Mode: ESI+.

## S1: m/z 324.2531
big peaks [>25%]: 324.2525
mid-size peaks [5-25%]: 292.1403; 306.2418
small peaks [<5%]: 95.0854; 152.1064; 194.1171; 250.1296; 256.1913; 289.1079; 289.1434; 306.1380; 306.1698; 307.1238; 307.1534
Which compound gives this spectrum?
The ion is C19H34NO3+. RT 4.5 min.

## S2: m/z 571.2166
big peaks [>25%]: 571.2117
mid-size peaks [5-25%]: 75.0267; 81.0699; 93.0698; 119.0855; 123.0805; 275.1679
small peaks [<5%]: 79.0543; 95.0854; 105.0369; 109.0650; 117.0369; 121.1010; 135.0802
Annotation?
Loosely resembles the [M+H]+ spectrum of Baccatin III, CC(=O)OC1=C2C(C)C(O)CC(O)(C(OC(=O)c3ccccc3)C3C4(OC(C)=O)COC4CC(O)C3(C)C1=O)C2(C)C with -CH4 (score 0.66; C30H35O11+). Fragments with one fitting formula: 135.0802 C9H11O+, 123.0805 C8H11O+, 119.0855 C9H11+, 109.0650 C7H9O+, 95.0854 C7H11+, 93.0698 C7H9+, 81.0699 C6H9+, 79.0543 C6H7+. RT 4.5 min.

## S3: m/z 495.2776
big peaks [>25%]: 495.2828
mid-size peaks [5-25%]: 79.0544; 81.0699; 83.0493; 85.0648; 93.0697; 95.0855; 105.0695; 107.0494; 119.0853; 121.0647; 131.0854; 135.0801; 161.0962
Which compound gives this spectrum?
Ranked ion formulas (unconfirmed): C27H43O6S+ 0.84. Assuming C27H43O6S+: fragments: 161.0962 C11H13O+, 135.0801 C9H11O+, 131.0854 C10H11+, 121.0647 C8H9O+, 119.0853 C9H11+, 107.0494 C7H7O+, 105.0695 C8H9+, 95.0855 C7H11+, 93.0697 C7H9+, 85.0648 C5H9O+, 83.0493 C5H7O+, 81.0699 C6H9+, 79.0544 C6H7+. RT 4.5 min.

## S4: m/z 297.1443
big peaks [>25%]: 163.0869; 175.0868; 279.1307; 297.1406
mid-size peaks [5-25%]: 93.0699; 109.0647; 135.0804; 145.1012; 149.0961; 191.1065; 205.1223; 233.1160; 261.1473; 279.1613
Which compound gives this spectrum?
Fragments with one fitting formula: 149.0961 C10H13O+, 135.0804 C9H11O+, 109.0647 C7H9O+, 93.0699 C7H9+. RT 4.5 min.

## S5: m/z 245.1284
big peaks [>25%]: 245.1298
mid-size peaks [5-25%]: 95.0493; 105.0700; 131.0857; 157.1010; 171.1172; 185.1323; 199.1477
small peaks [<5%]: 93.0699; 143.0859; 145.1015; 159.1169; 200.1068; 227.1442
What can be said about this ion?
Best ion formula, uncertain: C14H17N2O2+. (p = 0.81). RT 4.5 min.
Peaks: 93.0699: C7H9+ (C7H8N2O2 lost) | 95.0493: C6H7O+ (C8H10N2O lost) | 105.0700: C8H9+ (C6H8N2O2 lost) | 131.0857: C10H11+ (C4H6N2O2 lost) | 143.0859: C11H11+ (C3H6N2O2 lost) | 157.1010: C12H13+ (C2H4N2O2 lost) | 159.1169: C12H15+ (C2H2N2O2 lost) | 171.1172: C13H15+ (CH2N2O2 lost) | 200.1068: C13H14NO+ (CH3NO lost) | 245.1298: C14H17N2O2+ (precursor)

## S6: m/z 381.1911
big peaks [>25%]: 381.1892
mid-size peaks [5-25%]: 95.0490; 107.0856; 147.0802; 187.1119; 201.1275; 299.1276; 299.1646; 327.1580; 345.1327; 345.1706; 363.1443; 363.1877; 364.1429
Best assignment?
Ion C20H29O7+, likely [M+H]+ of C20H28O7; structure open. (p = 0.72). RT 4.7 min.
Peaks: 95.0490: C6H7O+ | 107.0856: C8H11+ | 147.0802: C10H11O+ | 187.1119: C13H15O+ (C7H14O6 lost) | 201.1275: C14H17O+ (C6H12O6 lost) | 299.1276: C18H19O4+ (C2H10O3 lost) | 299.1646: C19H23O3+ (CH6O4 lost) | 345.1706: C20H25O5+ (2 H2O lost) | 381.1892: C20H29O7+ (precursor)

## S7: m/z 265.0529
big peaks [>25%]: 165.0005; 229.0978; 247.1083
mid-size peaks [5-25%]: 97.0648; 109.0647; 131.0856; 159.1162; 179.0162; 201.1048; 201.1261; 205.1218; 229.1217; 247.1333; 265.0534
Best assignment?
Fragments with one fitting formula: 131.0856 C10H11+, 109.0647 C7H9O+, 97.0648 C6H9O+. RT 4.7 min.

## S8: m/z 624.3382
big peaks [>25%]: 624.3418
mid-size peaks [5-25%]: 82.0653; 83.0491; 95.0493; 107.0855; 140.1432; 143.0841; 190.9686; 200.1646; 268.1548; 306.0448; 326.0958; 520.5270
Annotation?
Ranked ion formulas (unconfirmed): C32H50NO11+ 0.72. Assuming C32H50NO11+: assigned ions: 306.0448 C10H12NO10+, 268.1548 C14H22NO4+, 200.1646 C11H22NO2+, 107.0855 C8H11+, 95.0493 C6H7O+, 83.0491 C5H7O+. RT 5.0 min.

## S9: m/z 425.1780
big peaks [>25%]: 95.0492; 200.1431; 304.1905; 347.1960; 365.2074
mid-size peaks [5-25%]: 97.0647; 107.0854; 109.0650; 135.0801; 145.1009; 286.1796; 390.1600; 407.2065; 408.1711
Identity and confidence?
Fragments with one fitting formula: 135.0801 C9H11O+, 109.0650 C7H9O+, 107.0854 C8H11+, 97.0647 C6H9O+, 95.0492 C6H7O+. RT 5.1 min.

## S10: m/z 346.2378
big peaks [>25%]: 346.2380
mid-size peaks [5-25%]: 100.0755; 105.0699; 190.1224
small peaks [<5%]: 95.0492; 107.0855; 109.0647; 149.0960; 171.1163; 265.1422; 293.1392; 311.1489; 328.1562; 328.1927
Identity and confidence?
Ion C21H32NO3+, likely [M+H]+ of C21H31NO3; structure open. (p = 0.81). RT 5.2 min.
Structure candidates for C21H31NO3 [M+H]+, most likely first: 10% C=C1C2CCC3(C1O)C1CC4C5(C)CCC(O)C4(C1N(C)C5)C3C2O | 5% Samandaridine, CC12CCC3C(CCC4CC5NCC(O5)C43C)C1CC1OC(=O)CC12 | 85% other
Peaks: 95.0492: C6H7O+ | 100.0755: C5H10NO+ | 105.0699: C8H9+ | 107.0855: C8H11+ | 109.0647: C7H9O+ | 149.0960: C10H13O+ (C11H19NO2 lost) | 171.1163: C13H15+ (C8H17NO3 lost) | 190.1224: C12H16NO+ (C9H16O2 lost) | 346.2380: C21H32NO3+ (precursor)

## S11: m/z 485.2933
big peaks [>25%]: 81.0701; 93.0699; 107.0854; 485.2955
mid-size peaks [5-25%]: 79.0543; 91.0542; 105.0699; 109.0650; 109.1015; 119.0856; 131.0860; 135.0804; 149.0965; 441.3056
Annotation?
Fragments with one fitting formula: 149.0965 C10H13O+, 135.0804 C9H11O+, 131.0860 C10H11+, 119.0856 C9H11+, 109.1015 C8H13+, 109.0650 C7H9O+, 107.0854 C8H11+, 105.0699 C8H9+, 93.0699 C7H9+, 91.0542 C7H7+, 81.0701 C6H9+, 79.0543 C6H7+. Often a marker: 91.0542 (benzyl or tropylium); isomers are possible. RT 5.3 min.

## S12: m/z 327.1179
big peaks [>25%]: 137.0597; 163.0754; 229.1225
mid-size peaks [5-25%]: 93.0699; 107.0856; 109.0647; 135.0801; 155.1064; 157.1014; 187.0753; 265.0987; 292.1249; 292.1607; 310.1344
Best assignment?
Ranked ion formulas (unconfirmed): C17H24ClO2S+ 0.36. Fragments with one fitting formula: 157.1014 C12H13+, 155.1064 C9H15O2+, 137.0597 C8H9O2+, 135.0801 C9H11O+, 109.0647 C7H9O+, 107.0856 C8H11+, 93.0699 C7H9+. RT 5.3 min.

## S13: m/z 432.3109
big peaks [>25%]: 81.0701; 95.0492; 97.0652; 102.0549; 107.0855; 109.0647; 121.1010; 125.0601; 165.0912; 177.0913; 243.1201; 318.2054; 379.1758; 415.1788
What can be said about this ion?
Best ion formula, uncertain: C26H42NO4+. (p = 0.80). RT 5.3 min.
Peaks: 81.0701: C6H9+ | 95.0492: C6H7O+ | 97.0652: C6H9O+ | 102.0549: C4H8NO2+ | 107.0855: C8H11+ | 109.0647: C7H9O+ | 125.0601: C7H9O2+ | 165.0912: C10H13O2+ | 177.0913: C11H13O2+ | 318.2054: C19H28NO3+ (C7H14O lost)

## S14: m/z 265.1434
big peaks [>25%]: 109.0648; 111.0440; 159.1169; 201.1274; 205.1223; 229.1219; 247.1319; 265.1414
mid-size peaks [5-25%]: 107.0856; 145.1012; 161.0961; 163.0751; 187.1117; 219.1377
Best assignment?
Losses from the precursor: H2O to 247.1319, 2 H2O to 229.1219, C2H4O2 to 205.1223, CH2O2 + H2O to 201.1274. Fragments with one fitting formula: 159.1169 C12H15+, 111.0440 C6H7O2+, 109.0648 C7H9O+, 107.0856 C8H11+. RT 5.4 min.

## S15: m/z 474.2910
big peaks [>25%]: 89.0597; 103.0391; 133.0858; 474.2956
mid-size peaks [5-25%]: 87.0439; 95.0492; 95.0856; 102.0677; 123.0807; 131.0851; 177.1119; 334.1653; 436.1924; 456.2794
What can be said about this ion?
Best ion formula, uncertain: C20H44NO11+. This spectrum alone may not be enough to confirm it. (p = 0.62). RT 5.5 min.
Peaks: 87.0439: C4H7O2+ | 89.0597: C4H9O2+ | 95.0492: C6H7O+ | 95.0856: C7H11+ | 103.0391: C4H7O3+ | 123.0807: C8H11O+ | 131.0851: C10H11+ | 177.1119: C8H17O4+ | 456.2794: C20H42NO10+ (H2O lost) | 474.2956: C20H44NO11+ (precursor)

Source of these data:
Source given for the study: environmental samples
Acquired on: Q Exactive
Preparation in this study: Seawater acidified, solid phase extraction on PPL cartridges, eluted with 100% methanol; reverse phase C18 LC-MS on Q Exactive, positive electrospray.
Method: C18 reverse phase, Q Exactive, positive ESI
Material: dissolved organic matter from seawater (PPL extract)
Extract: solid phase extraction (PPL), methanol
Dataset: Lab ETNP 2017 and 2018
MassIVE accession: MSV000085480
